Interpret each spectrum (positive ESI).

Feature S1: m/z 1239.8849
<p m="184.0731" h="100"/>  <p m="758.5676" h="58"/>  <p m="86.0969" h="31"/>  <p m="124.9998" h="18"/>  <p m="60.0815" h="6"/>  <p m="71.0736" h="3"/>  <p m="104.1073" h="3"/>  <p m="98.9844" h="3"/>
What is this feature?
Low-mass fragments fit 86.0969 C5H12N+, 60.0815 C3H10N+. Eluted at 755 s.

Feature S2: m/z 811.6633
<p m="184.0731" h="100"/>[C5H15NO4P+]  <p m="86.0969" h="41"/>[C5H12N+]  <p m="124.9998" h="27"/>[C2H6O4P+]  <p m="185.0767" h="9"/>  <p m="60.0815" h="9"/>[C3H10N+]  <p m="71.0736" h="5"/>  <p m="98.9845" h="4"/>  <p m="104.1072" h="4"/>  <p m="87.1001" h="4"/>  <p m="126.0034" h="1"/>
What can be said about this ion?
Probably SM 42:3;O2, C47H91N2O6P, as [M+H]+. Eluted at 765 s.

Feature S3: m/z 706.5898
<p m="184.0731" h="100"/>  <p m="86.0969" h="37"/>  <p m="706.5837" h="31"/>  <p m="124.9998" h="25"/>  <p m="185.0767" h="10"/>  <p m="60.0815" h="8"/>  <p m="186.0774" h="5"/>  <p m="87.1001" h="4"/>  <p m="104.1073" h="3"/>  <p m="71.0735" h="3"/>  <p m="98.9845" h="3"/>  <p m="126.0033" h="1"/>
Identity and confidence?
Low-mass fragments fit 86.0969 C5H12N+, 60.0815 C3H10N+. Eluted at 769 s.

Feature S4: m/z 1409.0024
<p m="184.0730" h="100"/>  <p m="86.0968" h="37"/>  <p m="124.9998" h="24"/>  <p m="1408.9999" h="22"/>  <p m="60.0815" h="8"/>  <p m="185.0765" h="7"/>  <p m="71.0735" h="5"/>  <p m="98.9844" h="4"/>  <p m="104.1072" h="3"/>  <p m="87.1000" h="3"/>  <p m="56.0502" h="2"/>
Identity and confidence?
Low-mass fragments fit 86.0968 C5H12N+, 60.0815 C3H10N+. Eluted at 820 s.

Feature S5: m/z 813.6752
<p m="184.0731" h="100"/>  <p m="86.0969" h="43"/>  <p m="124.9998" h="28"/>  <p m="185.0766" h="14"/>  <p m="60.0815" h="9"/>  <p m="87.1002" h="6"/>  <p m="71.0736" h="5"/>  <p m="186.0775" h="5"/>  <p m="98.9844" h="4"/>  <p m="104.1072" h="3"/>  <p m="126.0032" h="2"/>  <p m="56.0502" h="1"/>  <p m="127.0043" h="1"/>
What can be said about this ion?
Low-mass fragments fit 86.0969 C5H12N+, 60.0815 C3H10N+. Eluted at 823 s.

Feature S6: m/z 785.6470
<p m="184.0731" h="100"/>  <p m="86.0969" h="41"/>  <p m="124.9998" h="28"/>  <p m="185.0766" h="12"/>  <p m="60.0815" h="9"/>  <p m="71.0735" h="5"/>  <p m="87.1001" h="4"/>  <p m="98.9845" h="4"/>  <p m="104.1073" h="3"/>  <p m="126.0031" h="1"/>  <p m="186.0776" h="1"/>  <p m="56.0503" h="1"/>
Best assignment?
Low-mass fragments fit 86.0969 C5H12N+, 60.0815 C3H10N+. Eluted at 837 s.

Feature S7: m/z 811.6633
<p m="184.0732" h="100"/>[C5H15NO4P+]  <p m="86.0969" h="40"/>[C5H12N+]  <p m="124.9998" h="27"/>[C2H6O4P+]  <p m="185.0767" h="10"/>  <p m="60.0815" h="9"/>[C3H10N+]  <p m="71.0736" h="4"/>  <p m="98.9845" h="4"/>[H4O4P+]  <p m="87.1001" h="4"/>  <p m="104.1073" h="3"/>  <p m="126.0033" h="1"/>
Identity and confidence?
Probably SM 42:3;O2, C47H91N2O6P, as [M+H]+. Eluted at 847 s.

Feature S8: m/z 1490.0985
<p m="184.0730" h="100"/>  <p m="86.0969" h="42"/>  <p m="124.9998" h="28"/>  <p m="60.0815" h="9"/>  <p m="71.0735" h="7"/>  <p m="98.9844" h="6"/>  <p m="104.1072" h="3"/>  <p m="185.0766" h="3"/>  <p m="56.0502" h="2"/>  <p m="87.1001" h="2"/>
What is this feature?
Low-mass fragments fit 86.0969 C5H12N+, 60.0815 C3H10N+. Eluted at 861 s.

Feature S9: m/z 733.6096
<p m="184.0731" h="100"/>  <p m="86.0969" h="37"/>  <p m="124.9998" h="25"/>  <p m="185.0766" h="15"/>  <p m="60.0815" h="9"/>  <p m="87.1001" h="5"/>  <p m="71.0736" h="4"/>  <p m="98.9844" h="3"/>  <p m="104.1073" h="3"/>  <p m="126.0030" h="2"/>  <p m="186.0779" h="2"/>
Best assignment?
Low-mass fragments fit 86.0969 C5H12N+, 60.0815 C3H10N+. Eluted at 880 s.

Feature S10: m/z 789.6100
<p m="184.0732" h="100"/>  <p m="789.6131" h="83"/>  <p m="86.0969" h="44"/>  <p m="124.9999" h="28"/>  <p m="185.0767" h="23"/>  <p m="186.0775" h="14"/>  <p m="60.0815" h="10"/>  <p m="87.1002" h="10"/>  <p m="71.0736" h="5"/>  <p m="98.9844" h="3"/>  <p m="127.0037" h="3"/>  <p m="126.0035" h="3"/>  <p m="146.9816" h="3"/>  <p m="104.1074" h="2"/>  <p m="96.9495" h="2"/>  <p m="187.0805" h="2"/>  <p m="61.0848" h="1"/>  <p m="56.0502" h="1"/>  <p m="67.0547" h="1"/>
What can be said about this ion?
Low-mass fragments fit 86.0969 C5H12N+, 60.0815 C3H10N+. Eluted at 883 s.

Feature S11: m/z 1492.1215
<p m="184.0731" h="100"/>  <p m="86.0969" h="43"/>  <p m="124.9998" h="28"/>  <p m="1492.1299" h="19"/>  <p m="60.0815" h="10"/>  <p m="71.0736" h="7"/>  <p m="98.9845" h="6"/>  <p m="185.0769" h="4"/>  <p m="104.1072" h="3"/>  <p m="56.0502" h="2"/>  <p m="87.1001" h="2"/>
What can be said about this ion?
Low-mass fragments fit 86.0969 C5H12N+, 60.0815 C3H10N+. Eluted at 908 s.

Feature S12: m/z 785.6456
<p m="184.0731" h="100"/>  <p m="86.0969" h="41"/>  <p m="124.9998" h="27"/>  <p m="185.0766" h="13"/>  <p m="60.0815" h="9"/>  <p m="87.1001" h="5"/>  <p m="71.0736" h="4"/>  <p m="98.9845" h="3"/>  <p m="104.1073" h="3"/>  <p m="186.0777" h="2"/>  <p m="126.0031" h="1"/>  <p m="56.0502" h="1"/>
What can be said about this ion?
Low-mass fragments fit 86.0969 C5H12N+, 60.0815 C3H10N+. Eluted at 920 s.

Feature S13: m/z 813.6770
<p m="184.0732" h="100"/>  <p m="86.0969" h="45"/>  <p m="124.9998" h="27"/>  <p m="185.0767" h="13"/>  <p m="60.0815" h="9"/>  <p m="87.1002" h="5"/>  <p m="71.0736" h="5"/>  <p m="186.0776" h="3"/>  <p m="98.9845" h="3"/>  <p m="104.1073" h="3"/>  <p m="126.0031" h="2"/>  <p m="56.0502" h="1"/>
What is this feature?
Low-mass fragments fit 86.0969 C5H12N+, 60.0815 C3H10N+. Eluted at 930 s.

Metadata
Organism: Homo sapiens
Study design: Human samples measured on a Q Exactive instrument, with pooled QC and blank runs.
This injection: method: Q Exactive
Dataset: data grenoble-08-06-2020-blabla
